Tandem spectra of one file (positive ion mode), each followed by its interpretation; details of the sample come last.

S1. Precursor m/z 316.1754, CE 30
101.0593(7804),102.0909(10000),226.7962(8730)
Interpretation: Ion formula probably C15H26NO6+. This scan alone may not settle the call. The spectrum may be mixed. Eluted at 4.7 min.
Annotated peaks: 102.0909: C5H12NO+ | 101.0593: C5H9O2+

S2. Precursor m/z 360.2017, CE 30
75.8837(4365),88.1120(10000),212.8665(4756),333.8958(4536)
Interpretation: Ion formula probably C17H30NO7+. This ion alone may not settle the call. Much of the strong signal is not assigned to this ion. The spectrum may be mixed. Eluted at 4.7 min.

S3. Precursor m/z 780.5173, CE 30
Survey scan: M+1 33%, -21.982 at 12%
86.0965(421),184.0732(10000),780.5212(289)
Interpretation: Ion formula probably C43H75NO9P+. Eluted at 4.7 min.
Annotated peaks: 780.5212: C43H75NO9P+ precursor | 184.0732: C5H15NO4P+ | 86.0965: C5H12N+

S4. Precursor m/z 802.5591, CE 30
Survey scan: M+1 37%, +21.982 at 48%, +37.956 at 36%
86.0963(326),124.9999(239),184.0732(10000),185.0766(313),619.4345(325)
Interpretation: Ion formula probably C43H81NO10P+. Eluted at 4.8 min.
Annotated peaks: 184.0732: C5H15NO4P+

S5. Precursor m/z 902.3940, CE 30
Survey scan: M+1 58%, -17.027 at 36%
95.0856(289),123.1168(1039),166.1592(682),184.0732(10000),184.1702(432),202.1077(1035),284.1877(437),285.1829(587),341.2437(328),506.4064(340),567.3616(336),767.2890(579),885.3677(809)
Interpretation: Low-mass fragments fit 166.1592 C11H20N+, 123.1168 C9H15+. Eluted at 4.8 min.

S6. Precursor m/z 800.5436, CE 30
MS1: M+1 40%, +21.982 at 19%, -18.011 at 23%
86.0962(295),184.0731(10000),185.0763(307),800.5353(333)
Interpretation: Ion C43H79NO10P+, likely [M+H]+ of C43H78NO10P; structure open. Class: Glycerophospholipids. Eluted at 4.8 min.
Annotated peaks: 800.5353: C43H79NO10P+ precursor | 184.0731: C5H15NO4P+

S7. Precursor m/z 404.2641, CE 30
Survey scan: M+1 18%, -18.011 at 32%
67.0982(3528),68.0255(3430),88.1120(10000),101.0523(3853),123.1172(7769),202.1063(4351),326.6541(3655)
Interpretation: Ion formula probably C20H38NO7+. This scan alone may not settle the call. Eluted at 4.8 min.
Annotated peaks: 202.1063: C9H16NO4+ | 123.1172: C9H15+ | 88.1120: C5H14N+

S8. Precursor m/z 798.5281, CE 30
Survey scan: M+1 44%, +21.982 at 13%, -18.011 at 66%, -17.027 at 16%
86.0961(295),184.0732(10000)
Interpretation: Ion formula probably C43H77NO10P+. Class: Glycerophospholipids. Eluted at 4.8 min.
Annotated peaks: 184.0732: C5H15NO4P+

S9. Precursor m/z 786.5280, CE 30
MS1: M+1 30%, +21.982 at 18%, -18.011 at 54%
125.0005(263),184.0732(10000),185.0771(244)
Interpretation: Ion formula probably C42H77NO10P+. Class: Glycerophospholipids. Eluted at 4.8 min.
Annotated peaks: 184.0732: C5H15NO4P+

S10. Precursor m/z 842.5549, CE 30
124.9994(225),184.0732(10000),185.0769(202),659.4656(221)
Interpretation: Ion formula probably C45H81NO11P+. The spectrum may be mixed. Eluted at 4.8 min.
Annotated peaks: 184.0732: C5H15NO4P+

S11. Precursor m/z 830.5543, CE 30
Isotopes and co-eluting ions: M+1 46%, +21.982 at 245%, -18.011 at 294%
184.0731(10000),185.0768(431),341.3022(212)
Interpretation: Ion formula probably C44H81NO11P+. Eluted at 4.8 min.
Annotated peaks: 184.0731: C5H15NO4P+

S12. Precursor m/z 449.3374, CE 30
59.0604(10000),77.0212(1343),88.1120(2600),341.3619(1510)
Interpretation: Ion formula probably C26H45N2O4+. This scan alone may not settle the call. The spectrum may be mixed. Eluted at 4.8 min.
Annotated peaks: 88.1120: C5H14N+ | 59.0604: C2H7N2+

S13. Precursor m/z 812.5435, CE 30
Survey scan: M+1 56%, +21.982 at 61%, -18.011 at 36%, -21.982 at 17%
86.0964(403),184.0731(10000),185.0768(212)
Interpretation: Ion formula probably C44H79NO10P+. Class: Glycerophospholipids. Eluted at 4.8 min.
Annotated peaks: 184.0731: C5H15NO4P+ | 86.0964: C5H12N+

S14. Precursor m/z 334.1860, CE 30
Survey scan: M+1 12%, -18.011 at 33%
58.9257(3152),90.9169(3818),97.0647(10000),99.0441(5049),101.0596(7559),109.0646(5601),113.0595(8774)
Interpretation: Ion C15H28NO7+, likely [M+NH4]+ of C15H24O7; structure open. Eluted at 4.8 min.
Annotated peaks: 113.0595: C6H9O2+ | 109.0646: C7H9O+ | 101.0596: C5H9O2+ | 99.0441: C5H7O2+ | 97.0647: C6H9O+

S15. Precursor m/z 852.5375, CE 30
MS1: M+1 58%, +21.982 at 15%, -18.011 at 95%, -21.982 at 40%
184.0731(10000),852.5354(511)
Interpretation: Ion formula probably C46H79NO11P+. Class: Glycerophospholipids. Eluted at 4.8 min.
Annotated peaks: 852.5354: C46H79NO11P+ precursor | 184.0731: C5H15NO4P+

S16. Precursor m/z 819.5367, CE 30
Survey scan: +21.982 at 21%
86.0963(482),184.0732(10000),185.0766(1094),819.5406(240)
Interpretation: Probably PC 38:8;O, C46H76NO9P, as [M+H]+. What was isolated is the M+1 isotope of that ion. Eluted at 4.8 min.

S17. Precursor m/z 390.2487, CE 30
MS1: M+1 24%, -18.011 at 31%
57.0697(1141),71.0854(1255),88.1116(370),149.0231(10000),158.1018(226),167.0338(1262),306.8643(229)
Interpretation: Low-mass fragments fit 71.0854 C5H11+, 57.0697 C4H9+. Eluted at 4.8 min.

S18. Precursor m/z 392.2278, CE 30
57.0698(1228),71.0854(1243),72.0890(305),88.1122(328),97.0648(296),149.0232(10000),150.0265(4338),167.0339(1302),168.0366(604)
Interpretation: Ion formula probably C18H34NO8+. The call may need more than this one scan. The spectrum may be mixed. Eluted at 4.8 min.
Annotated peaks: 167.0339: C8H7O4+ | 149.0232: C8H5O3+ | 71.0854: C5H11+ | 57.0698: C4H9+

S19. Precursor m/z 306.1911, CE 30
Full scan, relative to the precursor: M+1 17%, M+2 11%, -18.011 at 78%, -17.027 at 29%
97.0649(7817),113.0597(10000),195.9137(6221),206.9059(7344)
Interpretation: Ion formula probably C14H28NO6+. Eluted at 4.8 min.
Annotated peaks: 113.0597: C6H9O2+ (loss of C8H19NO4) | 97.0649: C6H9O+

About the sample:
Instrument: Thermo Orbitrap ID-X Tribrid
Sample: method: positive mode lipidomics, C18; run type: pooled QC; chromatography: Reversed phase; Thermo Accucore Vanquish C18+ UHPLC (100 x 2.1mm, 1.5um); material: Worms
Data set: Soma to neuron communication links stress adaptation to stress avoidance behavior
